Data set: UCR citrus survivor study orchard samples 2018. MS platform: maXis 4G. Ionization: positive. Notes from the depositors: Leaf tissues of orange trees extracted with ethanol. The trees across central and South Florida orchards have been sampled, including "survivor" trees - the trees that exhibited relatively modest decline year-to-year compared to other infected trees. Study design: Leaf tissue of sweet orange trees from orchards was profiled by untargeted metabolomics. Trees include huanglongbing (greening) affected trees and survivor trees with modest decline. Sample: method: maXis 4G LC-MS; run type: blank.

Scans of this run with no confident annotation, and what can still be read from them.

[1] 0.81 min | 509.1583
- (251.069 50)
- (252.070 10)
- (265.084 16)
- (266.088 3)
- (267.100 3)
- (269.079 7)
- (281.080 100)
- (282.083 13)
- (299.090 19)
Tentative formulas, best first: C23H29N2O9S+ (score 0.13, explains 100%).

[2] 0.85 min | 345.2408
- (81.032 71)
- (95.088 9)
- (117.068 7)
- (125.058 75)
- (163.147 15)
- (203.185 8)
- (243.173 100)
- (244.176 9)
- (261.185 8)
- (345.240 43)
Ion C20H34NaO3+, likely [M+Na]+ of C20H34O3; structure open.
Possible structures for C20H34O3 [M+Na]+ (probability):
11% CC(C)CC(=O)OC1CC2(C)OC(C)(C)C1CC1C(C)CCC12
5% CC1=CCC2(C)CCC(O)(C(C)C)C2C(OC(=O)CC(C)C)C1
4% CCC(C)C(=O)OC(C)(C)C12CC3CC(C1)C(C(C)(C)O)(C3)C2
80% other
Annotated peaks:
m/z 345.240 C20H34NaO3+ (precursor)
m/z 261.185 C17H25O2+ loss of C3H9NaO
m/z 163.147 C12H19+
m/z 81.032 C3H6NaO+

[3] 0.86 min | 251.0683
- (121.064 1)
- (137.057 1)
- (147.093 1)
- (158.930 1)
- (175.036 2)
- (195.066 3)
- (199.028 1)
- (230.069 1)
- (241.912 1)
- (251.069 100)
Ion formula C14H12NaO3+; adduct and structure open. This ion alone may not settle the call.

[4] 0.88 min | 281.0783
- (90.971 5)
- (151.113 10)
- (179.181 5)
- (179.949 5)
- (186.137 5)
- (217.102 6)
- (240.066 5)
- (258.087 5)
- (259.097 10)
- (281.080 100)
Ion formula probably C15H14NaO4+.

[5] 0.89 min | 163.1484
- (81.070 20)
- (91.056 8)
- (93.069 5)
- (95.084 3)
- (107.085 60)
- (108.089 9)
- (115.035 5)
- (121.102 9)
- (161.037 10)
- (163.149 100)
Ion formula C12H19+; adduct and structure open. A better scan would help confirm this.
Annotated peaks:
m/z 163.149 C12H19+ (precursor)
m/z 107.085 C8H11+ loss of C4H8
m/z 93.069 C7H9+ loss of C5H10
m/z 81.070 C6H9+ loss of C6H10

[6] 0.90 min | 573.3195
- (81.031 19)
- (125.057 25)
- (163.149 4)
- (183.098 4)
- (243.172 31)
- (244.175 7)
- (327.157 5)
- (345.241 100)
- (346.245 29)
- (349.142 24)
Ion formula probably C34H46NaO6+.
Annotated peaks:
m/z 327.157 C18H24NaO4+
m/z 243.172 C15H24NaO+
m/z 125.057 C5H10NaO2+
m/z 81.031 C3H6NaO+

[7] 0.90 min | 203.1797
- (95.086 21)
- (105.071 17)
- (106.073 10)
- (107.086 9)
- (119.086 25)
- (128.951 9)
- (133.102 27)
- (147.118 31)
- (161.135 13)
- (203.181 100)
Mass differences fit C4H8 to 147.118. Small ions: 133.102 C10H13+, 119.086 C9H11+, 107.086 C8H11+, 105.071 C8H9+, 95.086 C7H11+.

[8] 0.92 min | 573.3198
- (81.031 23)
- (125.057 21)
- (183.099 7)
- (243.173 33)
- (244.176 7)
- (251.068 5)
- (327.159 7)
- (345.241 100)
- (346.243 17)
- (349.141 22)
Ion formula probably C34H46NaO6+.
Annotated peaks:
m/z 349.141 C20H22NaO4+
m/z 327.159 C20H23O4+
m/z 251.068 C14H12NaO3+
m/z 183.099 C8H16NaO3+
m/z 125.057 C5H10NaO2+
m/z 81.031 C3H6NaO+

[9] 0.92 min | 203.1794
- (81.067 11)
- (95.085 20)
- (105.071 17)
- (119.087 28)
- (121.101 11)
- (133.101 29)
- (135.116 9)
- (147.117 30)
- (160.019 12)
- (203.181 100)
Mass differences fit C4H8 to 147.117, C5H8 to 135.116. Small ions: 147.117 C11H15+, 135.116 C10H15+, 133.101 C10H13+, 121.101 C9H13+, 105.071 C8H9+, 95.085 C7H11+.

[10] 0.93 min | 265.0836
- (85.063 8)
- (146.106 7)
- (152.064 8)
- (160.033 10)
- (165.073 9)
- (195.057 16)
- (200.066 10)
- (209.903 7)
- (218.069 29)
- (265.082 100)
Ion formula C15H14NaO3+; adduct and structure open. This ion alone may not settle the call.

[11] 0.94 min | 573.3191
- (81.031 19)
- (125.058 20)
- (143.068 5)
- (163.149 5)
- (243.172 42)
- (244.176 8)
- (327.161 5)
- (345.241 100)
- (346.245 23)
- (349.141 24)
Ion formula probably C34H46NaO6+.
Annotated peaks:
m/z 349.141 C20H22NaO4+
m/z 327.161 C20H23O4+
m/z 243.172 C15H24NaO+
m/z 143.068 C5H12NaO3+
m/z 125.058 C5H10NaO2+
m/z 81.031 C3H6NaO+

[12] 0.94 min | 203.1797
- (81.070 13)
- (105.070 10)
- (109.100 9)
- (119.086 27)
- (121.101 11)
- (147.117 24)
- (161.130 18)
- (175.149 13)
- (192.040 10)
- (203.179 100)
Ion formula C15H23+; adduct and structure open.

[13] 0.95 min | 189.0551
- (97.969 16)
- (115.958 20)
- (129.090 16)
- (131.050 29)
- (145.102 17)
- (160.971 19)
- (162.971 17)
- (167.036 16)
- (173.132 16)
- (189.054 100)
Ion formula C11H9O3+; adduct and structure open. May be an in-source fragment. Much of the strong signal is not assigned to this ion.

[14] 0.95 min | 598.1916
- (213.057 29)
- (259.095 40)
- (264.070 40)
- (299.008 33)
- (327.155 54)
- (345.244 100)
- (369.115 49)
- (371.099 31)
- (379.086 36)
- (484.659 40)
No confident match or formula.

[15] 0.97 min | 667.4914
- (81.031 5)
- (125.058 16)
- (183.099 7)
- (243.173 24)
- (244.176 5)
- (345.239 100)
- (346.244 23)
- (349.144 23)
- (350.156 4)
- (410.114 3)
Ion formula probably C40H68NaO6+.
Annotated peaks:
m/z 345.239 C20H34NaO3+
m/z 243.173 C17H23O+
m/z 183.099 C8H16NaO3+
m/z 125.058 C5H10NaO2+
m/z 81.031 C3H6NaO+

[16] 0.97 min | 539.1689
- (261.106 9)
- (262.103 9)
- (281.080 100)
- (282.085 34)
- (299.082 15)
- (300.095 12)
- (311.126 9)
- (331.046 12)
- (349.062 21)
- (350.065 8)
Ion formula probably C30H28NaO8+.
Annotated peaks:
m/z 331.046 C16H11O8+
m/z 300.095 C15H17NaO5+•
m/z 281.080 C17H13O4+

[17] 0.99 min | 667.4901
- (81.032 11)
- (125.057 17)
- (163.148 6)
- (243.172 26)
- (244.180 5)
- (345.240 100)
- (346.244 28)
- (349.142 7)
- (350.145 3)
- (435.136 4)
Ion formula probably C40H68NaO6+.
Annotated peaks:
m/z 345.240 C20H34NaO3+
m/z 243.172 C15H24NaO+
m/z 163.148 C12H19+
m/z 125.057 C5H10NaO2+
m/z 81.032 C3H6NaO+

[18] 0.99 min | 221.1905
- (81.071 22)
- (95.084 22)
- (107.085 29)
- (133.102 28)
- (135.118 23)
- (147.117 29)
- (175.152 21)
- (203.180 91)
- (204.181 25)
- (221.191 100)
Ion formula C15H25O+; adduct and structure open.

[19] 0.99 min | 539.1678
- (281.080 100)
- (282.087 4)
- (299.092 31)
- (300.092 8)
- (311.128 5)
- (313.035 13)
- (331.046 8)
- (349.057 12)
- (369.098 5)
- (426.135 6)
Ion formula probably C30H28NaO8+.
Annotated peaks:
m/z 369.098 C20H17O7+
m/z 331.046 C16H11O8+
m/z 313.035 C16H9O7+
m/z 311.128 C19H19O4+
m/z 299.092 C17H15O5+

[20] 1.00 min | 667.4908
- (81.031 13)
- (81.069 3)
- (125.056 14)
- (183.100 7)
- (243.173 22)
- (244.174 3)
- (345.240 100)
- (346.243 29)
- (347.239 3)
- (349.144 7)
Ion formula probably C40H68NaO6+.
Annotated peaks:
m/z 345.240 C20H34NaO3+
m/z 125.056 C5H10NaO2+
m/z 81.031 C3H6NaO+

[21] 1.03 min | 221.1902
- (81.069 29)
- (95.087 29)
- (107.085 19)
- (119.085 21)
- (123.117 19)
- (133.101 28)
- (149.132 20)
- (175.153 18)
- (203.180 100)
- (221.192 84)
Mass differences fit H2O to 203.180. Tentative formulas, best first: C15H25O+ (score 0.95, explains 47%). Under C15H25O+: assigned ions: 203.180 C15H23+, 149.132 C11H17+, 133.101 C10H13+, 123.117 C9H15+, 119.085 C9H11+, 107.085 C8H11+, 81.069 C6H9+.

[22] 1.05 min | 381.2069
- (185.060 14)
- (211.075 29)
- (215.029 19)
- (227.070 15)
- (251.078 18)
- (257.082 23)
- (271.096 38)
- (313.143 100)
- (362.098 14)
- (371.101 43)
Ion formula probably C24H29O4+. A better scan would help confirm this.

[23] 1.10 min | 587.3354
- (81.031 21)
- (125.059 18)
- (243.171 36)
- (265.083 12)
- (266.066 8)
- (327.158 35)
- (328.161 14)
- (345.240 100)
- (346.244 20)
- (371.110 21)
Ion formula probably C35H48NaO6+.
Annotated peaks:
m/z 265.083 C15H14NaO3+
m/z 243.171 C15H24NaO+
m/z 125.059 C7H9O2+
m/z 81.031 C3H6NaO+

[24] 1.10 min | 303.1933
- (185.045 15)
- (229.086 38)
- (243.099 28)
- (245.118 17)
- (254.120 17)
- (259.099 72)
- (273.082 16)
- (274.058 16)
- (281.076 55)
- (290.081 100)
No confident match or formula.

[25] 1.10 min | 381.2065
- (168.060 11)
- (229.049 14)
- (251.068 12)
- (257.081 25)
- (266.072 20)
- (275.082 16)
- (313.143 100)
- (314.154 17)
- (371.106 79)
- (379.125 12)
Ion formula probably C24H29O4+.

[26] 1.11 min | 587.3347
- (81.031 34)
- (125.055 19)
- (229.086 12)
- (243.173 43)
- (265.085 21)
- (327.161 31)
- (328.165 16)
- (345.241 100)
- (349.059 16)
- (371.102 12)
Ion C35H48NaO6+, likely [M+Na]+ of C35H48O6; structure open.
Annotated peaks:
m/z 328.165 C18H25NaO4+•
m/z 243.173 C17H23O+
m/z 229.086 C14H13O3+
m/z 81.031 C3H6NaO+

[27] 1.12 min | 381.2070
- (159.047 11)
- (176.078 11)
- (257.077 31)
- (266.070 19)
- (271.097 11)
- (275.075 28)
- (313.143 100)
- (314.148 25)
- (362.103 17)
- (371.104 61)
Mass differences fit C5H8 to 313.143.

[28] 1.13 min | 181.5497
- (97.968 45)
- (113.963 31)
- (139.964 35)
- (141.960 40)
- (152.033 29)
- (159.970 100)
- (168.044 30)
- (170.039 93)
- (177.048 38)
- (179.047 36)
Reads as inorganic or metal-containing ion. A better scan would help confirm this.

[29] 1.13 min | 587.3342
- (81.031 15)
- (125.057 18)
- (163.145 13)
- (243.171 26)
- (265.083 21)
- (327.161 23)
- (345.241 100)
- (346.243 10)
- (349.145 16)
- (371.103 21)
Ion C35H48NaO6+, likely [M+Na]+ of C35H48O6; structure open.
Annotated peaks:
m/z 265.083 C15H14NaO3+
m/z 243.171 C15H24NaO+
m/z 125.057 C5H10NaO2+
m/z 81.031 C3H6NaO+

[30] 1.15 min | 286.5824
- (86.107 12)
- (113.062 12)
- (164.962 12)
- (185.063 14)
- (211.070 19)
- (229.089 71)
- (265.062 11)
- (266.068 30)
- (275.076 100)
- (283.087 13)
Not annotated.

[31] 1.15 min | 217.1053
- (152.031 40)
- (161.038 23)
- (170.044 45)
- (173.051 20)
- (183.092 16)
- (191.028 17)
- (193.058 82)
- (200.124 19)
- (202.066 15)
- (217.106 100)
No confident match or formula.

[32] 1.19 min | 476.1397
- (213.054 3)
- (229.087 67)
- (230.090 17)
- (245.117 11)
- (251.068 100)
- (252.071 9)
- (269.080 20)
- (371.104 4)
No confident match or formula.

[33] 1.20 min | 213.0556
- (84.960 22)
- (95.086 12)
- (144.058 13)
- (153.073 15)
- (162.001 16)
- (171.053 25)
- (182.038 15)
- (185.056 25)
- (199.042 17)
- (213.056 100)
Ion formula probably C13H9O3+. May be an in-source fragment. Much of the strong signal is not assigned to this ion.

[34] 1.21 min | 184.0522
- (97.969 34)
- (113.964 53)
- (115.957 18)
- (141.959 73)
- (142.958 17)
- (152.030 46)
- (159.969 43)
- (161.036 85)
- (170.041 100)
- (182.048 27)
Unknown.
